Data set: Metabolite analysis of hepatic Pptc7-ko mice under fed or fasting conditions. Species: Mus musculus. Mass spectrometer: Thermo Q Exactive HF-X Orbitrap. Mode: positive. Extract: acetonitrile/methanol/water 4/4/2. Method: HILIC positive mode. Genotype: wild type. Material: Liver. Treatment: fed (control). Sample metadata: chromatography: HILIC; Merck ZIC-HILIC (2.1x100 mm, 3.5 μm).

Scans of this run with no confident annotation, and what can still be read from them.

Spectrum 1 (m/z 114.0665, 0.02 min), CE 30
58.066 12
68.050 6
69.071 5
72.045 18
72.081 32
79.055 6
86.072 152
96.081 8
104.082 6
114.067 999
Tentatively Creatinine, CN1CC(=O)NC1=N or a related isomer (C4H7N3O, [M+H]+). Likely class: Carboxylic acids and derivatives. Confidence 0.53.
Peak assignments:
- 58.066: C3H8N+ (loss of CN2O)
- 72.045: C3H6NO+ (loss of CH2N2)
- 86.072: C3H8N3+ (loss of CO)
- 114.067: C4H8N3O+ precursor
Chance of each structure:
- Creatinine, CN1CC(=O)NC1=N as [M+H]+ 27%
- Creatine, CN(CC(=O)O)C(=N)N as [M+H-H2O]+ 7%
- something else 66%

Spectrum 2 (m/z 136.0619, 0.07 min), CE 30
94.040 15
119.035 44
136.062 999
Composition C5H6N5+; not identified further. Confidence 1.00.
Peak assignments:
- 94.040: C4H4N3+ (loss of CH2N2)
- 119.035: C5H3N4+ (loss of NH3)
- 136.062: C5H6N5+ precursor

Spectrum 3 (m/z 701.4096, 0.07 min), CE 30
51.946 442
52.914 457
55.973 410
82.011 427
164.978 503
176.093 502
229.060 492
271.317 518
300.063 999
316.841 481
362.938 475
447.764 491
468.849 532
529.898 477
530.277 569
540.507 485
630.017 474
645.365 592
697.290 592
Composition C42H63KO4P+; not identified further. This ion alone may not settle the call. Some main peaks are unassigned, so the spectrum may be mixed.

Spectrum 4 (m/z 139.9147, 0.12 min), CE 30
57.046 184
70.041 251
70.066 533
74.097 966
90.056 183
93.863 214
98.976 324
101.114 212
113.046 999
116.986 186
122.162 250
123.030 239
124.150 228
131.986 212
Unknown.

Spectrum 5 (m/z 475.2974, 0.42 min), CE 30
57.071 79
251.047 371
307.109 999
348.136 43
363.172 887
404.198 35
[M+H]+ of C28H43O4P; best candidate, uncertain: bis(2,4-ditert-butylphenyl) hydrogen phosphate, CC(C)(C)c1ccc(OP(=O)(O)Oc2ccc(C(C)(C)C)cc2C(C)(C)C)c(C(C)(C)C)c1. Confidence 0.59.
Peak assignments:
- 57.071: C4H9+
- 251.047: C12H12O4P+
- 307.109: C16H20O4P+
- 363.172: C20H28O4P+
Chance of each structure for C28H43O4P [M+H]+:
- bis(2,4-ditert-butylphenyl) hydrogen phosphate, CC(C)(C)c1ccc(OP(=O)(O)Oc2ccc(C(C)(C)C)cc2C(C)(C)C)c(C(C)(C)C)c1 59%
- something else 41%

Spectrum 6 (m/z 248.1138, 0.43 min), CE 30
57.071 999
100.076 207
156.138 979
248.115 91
Small ions: 100.076 C5H10NO+.

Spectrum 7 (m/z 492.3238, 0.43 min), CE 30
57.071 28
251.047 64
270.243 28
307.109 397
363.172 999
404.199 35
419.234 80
Ion C28H47NO4P+, likely [M+NH4]+ of C28H43O4P; structure open. Confidence 0.81.
Peak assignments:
- 251.047: C12H12O4P+
- 307.109: C16H20O4P+
- 363.172: C20H28O4P+
Chance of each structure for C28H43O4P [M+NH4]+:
- bis(2,4-ditert-butylphenyl) hydrogen phosphate, CC(C)(C)c1ccc(OP(=O)(O)Oc2ccc(C(C)(C)C)cc2C(C)(C)C)c(C(C)(C)C)c1 44%
- something else 56%

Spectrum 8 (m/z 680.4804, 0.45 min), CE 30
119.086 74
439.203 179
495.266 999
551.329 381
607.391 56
Tentatively Tris(2,4-di-tert-butylphenyl)phosphate, CC(C)(C)c1ccc(OP(=O)(Oc2ccc(C(C)(C)C)cc2C(C)(C)C)Oc2ccc(C(C)(C)C)cc2C(C)(C)C)c(C(C)(C)C)c1 or a related isomer (C42H63O4P, [M+NH4]+). Confidence 0.60.
Peak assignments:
- 119.086: C9H11+
- 495.266: C30H40O4P+
- 551.329: C34H48O4P+
- 607.391: C38H56O4P+ (loss of C4H11N)
Chance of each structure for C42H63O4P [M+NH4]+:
- Tris(2,4-di-tert-butylphenyl)phosphate, CC(C)(C)c1ccc(OP(=O)(Oc2ccc(C(C)(C)C)cc2C(C)(C)C)Oc2ccc(C(C)(C)C)cc2C(C)(C)C)c(C(C)(C)C)c1 23%
- tris(3,5-ditert-butylphenyl) phosphate, CC(C)(C)c1cc(OP(=O)(Oc2cc(C(C)(C)C)cc(C(C)(C)C)c2)Oc2cc(C(C)(C)C)cc(C(C)(C)C)c2)cc(C(C)(C)C)c1 3%
- something else 74%

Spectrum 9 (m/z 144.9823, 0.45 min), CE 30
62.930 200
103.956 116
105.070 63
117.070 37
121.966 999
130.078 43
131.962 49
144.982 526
Likely inorganic or metal-containing ion. This scan alone may not settle the call. Confidence 0.78.

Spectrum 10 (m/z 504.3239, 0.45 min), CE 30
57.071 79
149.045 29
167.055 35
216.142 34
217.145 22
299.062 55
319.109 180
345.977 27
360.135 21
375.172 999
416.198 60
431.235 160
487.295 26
[M+NH4]+ of C29H43O4P; best candidate, uncertain: CC(C)(C)c1cc2c(c(C(C)(C)C)c1)OP(=O)(O)Oc1c(cc(C(C)(C)C)cc1C(C)(C)C)C2. Confidence 0.58.
Peak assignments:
- 57.071: C4H9+
- 319.109: C17H20O4P+
- 375.172: C21H28O4P+
- 431.235: C25H36O4P+ (loss of C4H11N)
Chance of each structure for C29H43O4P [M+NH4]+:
- CC(C)(C)c1cc2c(c(C(C)(C)C)c1)OP(=O)(O)Oc1c(cc(C(C)(C)C)cc1C(C)(C)C)C2 58%
- something else 42%

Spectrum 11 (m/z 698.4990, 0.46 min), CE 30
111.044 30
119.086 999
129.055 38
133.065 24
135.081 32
Tentative formulas, best first: C42H68NO7+, score 0.89. Top candidate: [M+H]+ of C42H67NO7. Small ions: 119.086 C9H11+.

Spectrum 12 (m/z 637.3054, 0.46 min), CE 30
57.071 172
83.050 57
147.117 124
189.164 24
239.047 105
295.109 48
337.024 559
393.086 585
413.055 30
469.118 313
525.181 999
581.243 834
[M+H]+ of C33H50O8P2; best candidate, uncertain: CC(C)(C)c1ccc(OP2(=O)OCC3(CO2)COP(=O)(Oc2ccc(C(C)(C)C)cc2C(C)(C)C)OC3)c(C(C)(C)C)c1. Likely class: Organic phosphoric acids and derivatives. Confidence 0.65.
Peak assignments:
- 57.071: C4H9+
- 83.050: C5H7O+
- 147.117: C11H15+
- 239.047: C11H12O4P+
- 295.109: C15H20O4P+
- 337.024: C11H15O8P2+
- 393.086: C15H23O8P2+
- 469.118: C21H27O8P2+
- 525.181: C25H35O8P2+
- 581.243: C29H43O8P2+ (loss of C4H8)
Chance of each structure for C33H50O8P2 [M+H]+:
- CC(C)(C)c1ccc(OP2(=O)OCC3(CO2)COP(=O)(Oc2ccc(C(C)(C)C)cc2C(C)(C)C)OC3)c(C(C)(C)C)c1 65%
- something else 35%

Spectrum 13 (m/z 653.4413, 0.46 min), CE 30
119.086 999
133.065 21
Best ion formula, uncertain: C40H61O7+. This ion alone may not settle the call. Confidence 0.75.
Peak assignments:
- 119.086: C9H11+

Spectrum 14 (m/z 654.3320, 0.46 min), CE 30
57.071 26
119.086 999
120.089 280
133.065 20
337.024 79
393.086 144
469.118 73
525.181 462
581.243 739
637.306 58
[M+NH4]+ of C33H50O8P2; best candidate, uncertain: CC(C)(C)c1ccc(OP2(=O)OCC3(CO2)COP(=O)(Oc2ccc(C(C)(C)C)cc2C(C)(C)C)OC3)c(C(C)(C)C)c1. This ion alone may not settle the call. Confidence 0.55.
Peak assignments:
- 119.086: C9H11+
- 337.024: C11H15O8P2+
- 393.086: C15H23O8P2+
- 469.118: C21H27O8P2+
- 525.181: C25H35O8P2+
- 581.243: C29H43O8P2+ (loss of C4H11N)
- 637.306: C33H51O8P2+ (loss of NH3)

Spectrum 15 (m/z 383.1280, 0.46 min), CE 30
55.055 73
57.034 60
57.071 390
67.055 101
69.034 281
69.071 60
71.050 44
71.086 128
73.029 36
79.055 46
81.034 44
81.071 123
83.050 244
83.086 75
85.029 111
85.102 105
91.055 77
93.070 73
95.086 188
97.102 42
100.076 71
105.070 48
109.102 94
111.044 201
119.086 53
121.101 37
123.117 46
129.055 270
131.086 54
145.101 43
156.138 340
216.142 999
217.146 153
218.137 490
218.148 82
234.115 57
Small ions: 156.138 C9H18NO+, 131.086 C10H11+, 129.055 C6H9O3+, 119.086 C9H11+, 111.044 C6H7O2+, 109.102 C8H13+, 100.076 C5H10NO+, 95.086 C7H11+, 93.070 C7H9+, 91.055 C7H7+, 85.102 C6H13+, 85.029 C4H5O2+, 83.086 C6H11+, 83.050 C5H7O+, 81.071 C6H9+, 71.086 C5H11+, 69.071 C5H9+, 69.034 C4H5O+, 67.055 C5H7+.

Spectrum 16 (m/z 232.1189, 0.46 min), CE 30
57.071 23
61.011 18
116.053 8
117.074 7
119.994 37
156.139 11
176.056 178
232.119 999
Best ion formula, uncertain: C11H22NS2+. Confidence 0.82.
Peak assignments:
- 57.071: C4H9+
- 61.011: C2H5S+
- 116.053: C5H10NS+
- 119.994: C3H6NS2+
- 176.056: C7H14NS2+ (loss of C4H8)
- 232.119: C11H22NS2+ precursor
Chance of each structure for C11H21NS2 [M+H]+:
- N,N-dibutyl-1,3-dithiol-4-amine, CCCCN(CCCC)C1=CSCS1 12%
- 3-octyl-1,3-thiazolidine-2-thione, CCCCCCCCN1CCSC1=S 12%
- something else 76%
